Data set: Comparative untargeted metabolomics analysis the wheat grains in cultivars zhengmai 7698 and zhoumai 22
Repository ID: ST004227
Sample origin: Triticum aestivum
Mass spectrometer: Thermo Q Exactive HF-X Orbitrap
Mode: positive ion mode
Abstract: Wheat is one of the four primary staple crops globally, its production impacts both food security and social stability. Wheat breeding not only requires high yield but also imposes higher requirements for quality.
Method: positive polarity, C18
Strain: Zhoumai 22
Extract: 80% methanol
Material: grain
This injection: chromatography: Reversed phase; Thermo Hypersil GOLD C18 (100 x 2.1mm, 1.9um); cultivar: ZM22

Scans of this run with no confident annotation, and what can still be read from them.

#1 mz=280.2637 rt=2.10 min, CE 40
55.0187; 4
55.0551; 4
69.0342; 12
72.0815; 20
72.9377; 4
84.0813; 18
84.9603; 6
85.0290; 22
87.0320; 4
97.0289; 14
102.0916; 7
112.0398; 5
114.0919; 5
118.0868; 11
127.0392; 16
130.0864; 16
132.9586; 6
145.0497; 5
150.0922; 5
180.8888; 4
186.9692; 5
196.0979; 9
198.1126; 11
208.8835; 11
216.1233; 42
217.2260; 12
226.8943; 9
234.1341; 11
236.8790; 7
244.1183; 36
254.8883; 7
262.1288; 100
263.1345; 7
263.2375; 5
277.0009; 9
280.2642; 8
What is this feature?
Low-mass fragments fit 114.0919 C6H12NO+, 102.0916 C5H12NO+, 84.0813 C5H10N+, 72.0815 C4H10N+, 69.0342 C4H5O+. The spectrum may be mixed.

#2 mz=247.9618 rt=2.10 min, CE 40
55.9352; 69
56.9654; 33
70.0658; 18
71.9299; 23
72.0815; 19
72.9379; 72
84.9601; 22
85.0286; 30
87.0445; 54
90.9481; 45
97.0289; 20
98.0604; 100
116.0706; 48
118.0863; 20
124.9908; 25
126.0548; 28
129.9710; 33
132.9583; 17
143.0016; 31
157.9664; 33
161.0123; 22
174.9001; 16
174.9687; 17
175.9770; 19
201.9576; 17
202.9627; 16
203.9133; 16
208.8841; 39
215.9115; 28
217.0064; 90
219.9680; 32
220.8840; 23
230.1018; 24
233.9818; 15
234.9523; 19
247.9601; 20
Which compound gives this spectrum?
Mass differences fit CO to 219.9680. The spectrum may be mixed.

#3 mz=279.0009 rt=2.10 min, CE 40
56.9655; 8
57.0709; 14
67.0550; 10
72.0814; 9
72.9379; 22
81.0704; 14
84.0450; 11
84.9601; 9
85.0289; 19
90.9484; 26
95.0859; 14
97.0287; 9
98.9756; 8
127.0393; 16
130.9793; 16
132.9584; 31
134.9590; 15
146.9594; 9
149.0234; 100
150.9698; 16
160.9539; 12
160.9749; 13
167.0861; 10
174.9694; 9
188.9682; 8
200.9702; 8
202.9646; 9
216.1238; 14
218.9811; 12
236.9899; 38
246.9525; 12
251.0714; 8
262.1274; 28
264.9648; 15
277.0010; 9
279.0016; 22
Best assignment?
Mass differences fit C2H2O to 236.9899. Low-mass fragments fit 127.0393 C6H7O3+, 85.0289 C4H5O2+, 84.0450 C4H6NO+, 72.0814 C4H10N+, 67.0550 C5H7+. The spectrum may be mixed.

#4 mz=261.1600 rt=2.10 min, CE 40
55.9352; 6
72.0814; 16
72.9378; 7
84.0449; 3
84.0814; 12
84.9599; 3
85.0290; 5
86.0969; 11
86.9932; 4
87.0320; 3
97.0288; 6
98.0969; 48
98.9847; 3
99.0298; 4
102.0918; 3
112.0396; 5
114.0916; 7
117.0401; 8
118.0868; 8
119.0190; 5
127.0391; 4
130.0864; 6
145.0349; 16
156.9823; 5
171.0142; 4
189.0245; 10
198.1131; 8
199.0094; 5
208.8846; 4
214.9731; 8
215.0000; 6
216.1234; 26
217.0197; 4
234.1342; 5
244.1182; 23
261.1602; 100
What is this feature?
Low-mass fragments fit 114.0916 C6H12NO+, 98.0969 C6H12N+, 86.0969 C5H12N+, 84.0814 C5H10N+, 72.0814 C4H10N+. The spectrum may be mixed.

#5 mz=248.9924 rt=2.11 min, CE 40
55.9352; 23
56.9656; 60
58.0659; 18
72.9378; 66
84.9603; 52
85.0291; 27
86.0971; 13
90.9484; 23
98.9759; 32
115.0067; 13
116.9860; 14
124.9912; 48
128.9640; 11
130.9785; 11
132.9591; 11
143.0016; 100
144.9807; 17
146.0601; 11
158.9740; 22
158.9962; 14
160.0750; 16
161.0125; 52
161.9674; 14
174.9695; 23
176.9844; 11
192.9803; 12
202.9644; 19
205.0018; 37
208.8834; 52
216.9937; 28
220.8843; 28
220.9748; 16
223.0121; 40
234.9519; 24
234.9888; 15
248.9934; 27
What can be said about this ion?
Low-mass fragments fit 85.0291 C4H5O2+. The spectrum may be mixed.

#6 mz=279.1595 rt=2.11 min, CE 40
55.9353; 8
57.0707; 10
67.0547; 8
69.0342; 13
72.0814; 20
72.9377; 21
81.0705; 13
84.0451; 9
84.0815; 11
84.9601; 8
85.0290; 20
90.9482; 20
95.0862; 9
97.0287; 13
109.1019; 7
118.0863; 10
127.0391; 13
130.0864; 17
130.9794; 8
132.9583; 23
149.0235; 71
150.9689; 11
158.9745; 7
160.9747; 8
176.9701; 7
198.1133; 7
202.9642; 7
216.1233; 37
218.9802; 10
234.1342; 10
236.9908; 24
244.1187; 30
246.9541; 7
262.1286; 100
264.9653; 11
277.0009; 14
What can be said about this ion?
Low-mass fragments fit 127.0391 C6H7O3+, 97.0287 C5H5O2+, 85.0290 C4H5O2+, 72.0814 C4H10N+, 69.0342 C4H5O+. The spectrum may be mixed.

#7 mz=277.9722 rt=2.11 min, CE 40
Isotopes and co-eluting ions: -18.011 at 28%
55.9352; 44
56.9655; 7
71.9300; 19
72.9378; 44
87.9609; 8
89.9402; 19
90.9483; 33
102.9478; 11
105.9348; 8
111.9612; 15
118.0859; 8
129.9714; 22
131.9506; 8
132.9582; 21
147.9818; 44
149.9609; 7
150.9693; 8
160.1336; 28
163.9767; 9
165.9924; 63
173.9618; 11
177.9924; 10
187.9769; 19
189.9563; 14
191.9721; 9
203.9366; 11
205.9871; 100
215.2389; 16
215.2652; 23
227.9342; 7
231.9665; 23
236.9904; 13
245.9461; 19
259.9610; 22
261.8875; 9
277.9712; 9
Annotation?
Reads as inorganic or metal-containing ion.

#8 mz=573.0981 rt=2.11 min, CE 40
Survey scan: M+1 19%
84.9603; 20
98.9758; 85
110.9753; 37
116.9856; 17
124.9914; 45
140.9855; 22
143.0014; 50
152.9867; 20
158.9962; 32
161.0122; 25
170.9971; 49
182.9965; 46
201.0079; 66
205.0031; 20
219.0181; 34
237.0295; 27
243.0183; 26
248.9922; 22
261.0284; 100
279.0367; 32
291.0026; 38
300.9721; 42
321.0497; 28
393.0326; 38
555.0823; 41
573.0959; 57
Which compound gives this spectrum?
Ranked ion formulas (unconfirmed): C17H27N4O14P2+ 0.59. Top candidate: [M+H]+ of C17H26N4O14P2. Under C17H27N4O14P2+: peaks explained: 201.0079 C4H11O5P2+, 182.9965 C6H4N2O3P+, 170.9971 C3H9O4P2+, 158.9962 C4H4N2O3P+. Mass differences fit C12H20O10 to 248.9922.
